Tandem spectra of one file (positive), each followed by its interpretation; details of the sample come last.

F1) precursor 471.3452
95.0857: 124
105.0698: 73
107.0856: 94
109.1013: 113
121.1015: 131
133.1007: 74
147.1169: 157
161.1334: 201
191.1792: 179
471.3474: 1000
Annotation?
[M+H]+ of C30H46O4; best candidate, uncertain: enoxolone, CC1(C(=O)O)CCC2(C)CCC3(C)C(=CC(=O)C4C5(C)CCC(O)C(C)(C)C5CCC43C)C2C1. Likely class: Prenol lipids. Observed at 7.2 min.
Peak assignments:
95.0857: C7H11+
105.0698: C8H9+
107.0856: C8H11+
109.1013: C8H13+
133.1007: C10H13+
147.1169: C11H15+
161.1334: C12H17+
191.1792: C14H23+
471.3474: precursor
Ranked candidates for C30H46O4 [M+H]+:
enoxolone, CC1(C(=O)O)CCC2(C)CCC3(C)C(=CC(=O)C4C5(C)CCC(O)C(C)(C)C5CCC43C)C2C1: 69%
Obtusilin, CC1CCC2(C(=O)O)CCC3(C)C(=CC(=O)C4C5(C)CCC(O)C(C)(C)C5CCC43C)C2C1C: 6%
COC(=O)C1CCC2(C)CCC3(C)C(=CC(=O)C4C5(C)CCC(O)C(C)(C)C5CCC43C)C2C1: 5%
none of these: 20%

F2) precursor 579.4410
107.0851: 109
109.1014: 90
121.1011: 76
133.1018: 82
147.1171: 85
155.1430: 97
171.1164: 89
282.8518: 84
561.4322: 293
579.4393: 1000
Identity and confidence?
Tentative composition C38H59O4+. Observed at 8.2 min.
Peak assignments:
107.0851: C8H11+
109.1014: C8H13+
133.1018: C10H13+
147.1171: C11H15+
155.1430: C10H19O+
171.1164: C13H15+
561.4322: C38H57O3+ loss of H2O
579.4393: precursor

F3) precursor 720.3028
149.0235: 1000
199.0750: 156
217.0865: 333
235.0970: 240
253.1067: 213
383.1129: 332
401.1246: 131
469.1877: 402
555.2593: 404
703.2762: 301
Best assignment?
Mass differences fit NH3 to 703.2762. Tentative formulas, best first: C39H46NO12+ (score 0.55, explains 87%). Assuming C39H46NO12+: fragment formulas: 703.2762 C39H43O12+, 555.2593 C31H39O9+, 469.1877 C26H29O8+, 401.1246 C21H21O8+, 383.1129 C21H19O7+, 253.1067 C13H17O5+, 235.0970 C13H15O4+, 217.0865 C13H13O3+, 199.0750 C13H11O2+, 149.0235 C8H5O3+. Observed at 7.4 min.

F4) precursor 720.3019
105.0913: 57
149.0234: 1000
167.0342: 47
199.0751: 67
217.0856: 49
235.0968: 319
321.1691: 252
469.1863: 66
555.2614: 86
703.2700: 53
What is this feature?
Tentative composition C39H46NO12+. Observed at 7.0 min.
Peak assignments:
105.0913: C5H13O2+
149.0234: C8H5O3+
167.0342: C8H7O4+
199.0751: C13H11O2+
217.0856: C13H13O3+
235.0968: C13H15O4+
321.1691: C18H25O5+
469.1863: C26H29O8+

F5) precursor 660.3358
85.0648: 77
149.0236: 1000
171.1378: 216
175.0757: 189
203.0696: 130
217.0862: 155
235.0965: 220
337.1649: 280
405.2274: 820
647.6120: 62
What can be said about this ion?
By mass alone: 171.1378 C10H19O2+, 85.0648 C5H9O+. Observed at 7.0 min.

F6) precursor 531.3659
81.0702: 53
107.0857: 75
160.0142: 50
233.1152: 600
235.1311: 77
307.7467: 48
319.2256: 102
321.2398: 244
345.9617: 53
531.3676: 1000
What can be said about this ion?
Composition C30H52NaO6+; not identified further. This scan alone may not settle the call. Observed at 7.1 min.
Peak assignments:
81.0702: C6H9+
107.0857: C8H11+
233.1152: C12H18NaO3+
235.1311: C12H20NaO3+
319.2256: C18H32NaO3+
321.2398: C18H34NaO3+
531.3676: precursor

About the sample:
Species named by the depositors: Homo sapiens
Mass spectrometer: Q Exactive
Material: surface swab
Setting: house
Extract: ethanol
Data set: Homechem LCMS data
MassIVE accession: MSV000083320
